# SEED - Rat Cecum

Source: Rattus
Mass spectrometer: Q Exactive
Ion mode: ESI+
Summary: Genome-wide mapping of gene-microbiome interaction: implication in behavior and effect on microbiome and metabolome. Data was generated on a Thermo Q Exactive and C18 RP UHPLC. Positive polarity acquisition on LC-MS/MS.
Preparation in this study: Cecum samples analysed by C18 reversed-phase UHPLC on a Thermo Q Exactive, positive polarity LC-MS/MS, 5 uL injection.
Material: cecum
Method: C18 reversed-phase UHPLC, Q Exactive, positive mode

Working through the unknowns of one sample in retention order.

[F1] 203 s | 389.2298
285.326  1, 371.219  28 "C21H32NaO4+", 372.221  3, 389.230  100 "C21H34NaO5+ (precursor)"
Assignment: Ion C21H34NaO5+, likely [M+Na]+ of C21H34O5; structure open. Confidence 0.84.
Chance of each structure for C21H34O5 [M+Na]+: Arbaprostil, CCCCCC(C)(O)C=CC1C(O)CC(=O)C1CC=CCCCC(=O)O, p=0.48; 15(R)-15-methyl Prostaglandin D2, CCCCCC(C)(O)C=CC1C(=O)CC(O)C1CC=CCCCC(=O)O, p=0.08; CCCCC(C)C(O)C=CC1C(O)CC(=O)C1CC=CCCCC(=O)O, p=0.06; other, p=0.38

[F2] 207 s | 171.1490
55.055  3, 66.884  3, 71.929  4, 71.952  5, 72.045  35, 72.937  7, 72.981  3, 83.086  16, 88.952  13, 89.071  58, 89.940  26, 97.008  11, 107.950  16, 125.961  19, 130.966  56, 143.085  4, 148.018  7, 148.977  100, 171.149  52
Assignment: Best ion formula, uncertain: C9H19N2O+. Some main peaks are unassigned, so the spectrum may be mixed.

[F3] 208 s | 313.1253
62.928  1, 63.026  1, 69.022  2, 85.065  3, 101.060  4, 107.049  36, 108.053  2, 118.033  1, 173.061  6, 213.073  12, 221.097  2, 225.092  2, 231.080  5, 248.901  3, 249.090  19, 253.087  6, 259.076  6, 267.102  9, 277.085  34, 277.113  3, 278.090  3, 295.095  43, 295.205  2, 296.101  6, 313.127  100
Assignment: Fragments with one fitting formula: 107.049 C7H7O+, 101.060 C5H9O2+, 85.065 C5H9O+.

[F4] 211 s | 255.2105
55.954  2, 86.103  3, 95.085  4 "C7H11+", 107.085  4 "C8H11+", 121.102  3 "C9H13+", 131.086  5 "C10H11+", 133.102  3 "C10H13+", 145.101  10 "C11H13+", 147.117  6 "C11H15+", 157.116  3, 158.929  4, 159.117  12 "C12H15+", 161.132  3 "C12H17+", 173.133  6 "C13H17+", 199.148  11 "C15H19+", 232.928  4, 241.157  3, 250.939  5, 255.210  100 "C19H27+ (precursor)"
Assignment: [M+H-2H2O]+ of C19H30O2; a weak lead is androst-5-en-3beta,17beta-diol, CC12CCC(O)CC1=CCC1C2CCC2(C)C(O)CCC12 or something close to it. Class: Steroids and steroid derivatives. Confidence 0.53.
Chance of each structure for C19H30O2 [M+H-2H2O]+: androst-5-en-3beta,17beta-diol, CC12CCC(O)CC1=CCC1C2CCC2(C)C(O)CCC12, p=0.38; CC12C=CCC1C1C(O)CC3CC(O)CCC3(C)C1CC2, p=0.13; Cetadiol, CC12CCC3C(CC=C4CC(O)CCC43C)C1CC(O)C2, p=0.05; other, p=0.44

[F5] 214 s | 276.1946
68.955  7, 69.885  6, 88.008  6, 93.070  10 "C7H9+", 107.101  7, 121.101  8 "C9H13+", 161.132  8 "C12H17+", 176.143  38 "C12H18N+", 257.146  8, 263.130  8, 276.195  100 "C17H26NO2+ (precursor)"
Assignment: Composition C17H26NO2+; not identified further. This scan alone may not settle the call. Confidence 0.90.

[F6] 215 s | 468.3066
50.967  3, 74.044  4, 80.027  3, 110.071  70 "C5H8N3+", 156.077  100 "C6H10N3O2+", 263.276  4, 468.305  35 "C24H42N3O6+ (precursor)"
Assignment: Best ion formula, uncertain: C24H42N3O6+. Class: Carboxylic acids and derivatives. Confidence 0.78.
Chance of each structure for C24H41N3O6 [M+H]+: CCCCCCCCC1OOC(CCCCCCCC(=O)NC(Cc2cnc[nH]2)C(=O)O)O1 (in silico), p=0.11; other, p=0.89

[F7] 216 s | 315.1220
57.904  1, 105.070  2, 107.049  16 "C7H7O+", 110.932  1, 121.066  2, 123.044  10 "C7H7O2+", 133.065  100 "C9H9O+", 134.068  2, 145.065  7 "C10H9O+", 149.059  15 "C9H9O2+", 161.061  2, 165.055  9 "C9H9O3+", 279.101  14 "C18H15O3+", 297.113  16 "C18H17O4+", 315.124  7 "C18H19O5+ (precursor)"
Assignment: [M+H]+ of C18H18O5; a weak lead is 6-Hydroxyenterolactone, O=C1OCC(Cc2cccc(O)c2)C1Cc1cc(O)ccc1O or something close to it. Class: Furanoid lignans. Confidence 0.52.
Chance of each structure for C18H18O5 [M+H]+: 5-Hydroxyenterolactone, O=C1OCC(Cc2cccc(O)c2)C1Cc1cc(O)cc(O)c1, p=0.26; 4'-Hydroxyenterolactone, O=C1OCC(Cc2ccc(O)c(O)c2)C1Cc1cccc(O)c1, p=0.10; 4-Hydroxyenterolactone, O=C1OCC(Cc2cccc(O)c2)C1Cc1ccc(O)c(O)c1, p=0.08; 6'-Hydroxyenterolactone, O=C1OCC(Cc2cc(O)ccc2O)C1Cc1cccc(O)c1, p=0.04; 6-Hydroxyenterolactone, O=C1OCC(Cc2cccc(O)c2)C1Cc1cc(O)ccc1O, p=0.04; other, p=0.48

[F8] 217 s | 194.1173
58.066  16 "C3H8N+", 67.885  1, 70.942  1, 71.952  24, 90.868  1, 107.049  2, 107.086  1, 111.968  8, 112.967  4, 112.978  10, 129.979  2, 130.967  1, 130.989  9, 135.044  54 "C8H7O2+", 136.047  2, 194.117  100 "C11H16NO2+ (precursor)"
Assignment: Ion C11H16NO2+, likely [M]+ of C11H16NO2; structure open. Confidence 0.81.
Chance of each structure for C11H16NO2 [M]+: (4-carboxyphenyl)methyl-trimethylazanium, C[N+](C)(C)Cc1ccc(C(=O)O)cc1, p=0.48; (3-carboxyphenyl)methyl-trimethylazanium, C[N+](C)(C)Cc1cccc(C(=O)O)c1, p=0.03; other, p=0.49

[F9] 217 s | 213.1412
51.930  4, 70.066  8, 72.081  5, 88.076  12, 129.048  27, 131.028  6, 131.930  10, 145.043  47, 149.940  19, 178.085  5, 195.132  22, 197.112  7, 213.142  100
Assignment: Reads as inorganic or metal-containing ion. This scan alone may not settle the call. Confidence 0.78.

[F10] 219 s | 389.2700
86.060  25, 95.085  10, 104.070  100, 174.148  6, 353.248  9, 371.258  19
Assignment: Fragments with one fitting formula: 104.070 C4H10NO2+, 95.085 C7H11+, 86.060 C4H8NO+.

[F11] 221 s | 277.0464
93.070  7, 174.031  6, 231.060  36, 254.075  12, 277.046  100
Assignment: Composition C15H10NaO4+; not identified further. Another ion of the same compound would help confirm this.

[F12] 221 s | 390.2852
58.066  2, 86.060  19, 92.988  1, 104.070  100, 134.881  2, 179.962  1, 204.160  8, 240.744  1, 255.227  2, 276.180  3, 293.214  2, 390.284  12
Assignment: Ranked ion formulas (unconfirmed): C20H40NO6+ (score 0.63, explains 74%). Assuming C20H40NO6+: assigned ions: 204.160 C10H22NO3+, 104.070 C4H10NO2+, 86.060 C4H8NO+.

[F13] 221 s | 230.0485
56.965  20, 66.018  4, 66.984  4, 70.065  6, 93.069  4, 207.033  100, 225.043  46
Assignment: Reads as siloxane background ion. Confidence 0.95.

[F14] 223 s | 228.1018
157.060  8, 165.070  6 "C13H9+", 182.096  99 "C13H12N+", 228.102  100 "C14H14NO2+ (precursor)"
Assignment: Ion C14H14NO2+, likely [M+H]+ of C14H13NO2; structure open. Confidence 0.78.

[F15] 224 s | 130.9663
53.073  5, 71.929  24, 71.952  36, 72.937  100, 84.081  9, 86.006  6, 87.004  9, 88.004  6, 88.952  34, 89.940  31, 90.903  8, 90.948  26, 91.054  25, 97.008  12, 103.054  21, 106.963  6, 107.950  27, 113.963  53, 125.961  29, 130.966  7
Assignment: Reads as inorganic or metal-containing ion. Confidence 0.80.

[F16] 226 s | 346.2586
54.063  5, 59.955  5, 60.045  100 "C2H6NO+", 85.065  13 "C5H9O+", 122.062  5, 166.861  6, 173.117  11 "C9H17O3+", 180.102  7 "C10H14NO2+", 256.133  9, 268.132  7
Assignment: Best ion formula, uncertain: C18H36NO5+. This scan alone may not settle the call. Confidence 0.85.

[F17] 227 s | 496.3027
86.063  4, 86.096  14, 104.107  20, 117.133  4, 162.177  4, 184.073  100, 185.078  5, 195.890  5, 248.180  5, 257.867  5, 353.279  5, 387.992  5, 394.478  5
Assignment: Fragments with one fitting formula: 104.107 C5H14NO+, 86.096 C5H12N+.

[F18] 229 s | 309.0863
67.054  1, 81.070  3, 133.854  2, 174.195  1, 206.083  4, 235.087  2, 263.081  100 "C16H11N2O2+", 264.085  9, 281.091  40 "C16H13N2O3+", 309.086  78 "C17H13N2O4+ (precursor)"
Assignment: Likely Flazin, O=C(O)c1cc2c([nH]c3ccccc32)c(-c2ccc(CO)o2)n1 (C17H12N2O4, [M+H]+). Confidence 0.76.
Chance of each structure for C17H12N2O4 [M+H]+: Flazin, O=C(O)c1cc2c([nH]c3ccccc32)c(-c2ccc(CO)o2)n1, p=0.76; other, p=0.24

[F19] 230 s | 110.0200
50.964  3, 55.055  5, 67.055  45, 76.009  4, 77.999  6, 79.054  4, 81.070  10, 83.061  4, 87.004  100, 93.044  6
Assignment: Likely magnesium adduct ion: MgC2H4N3O+. This scan alone may not settle the call. Confidence 0.90.
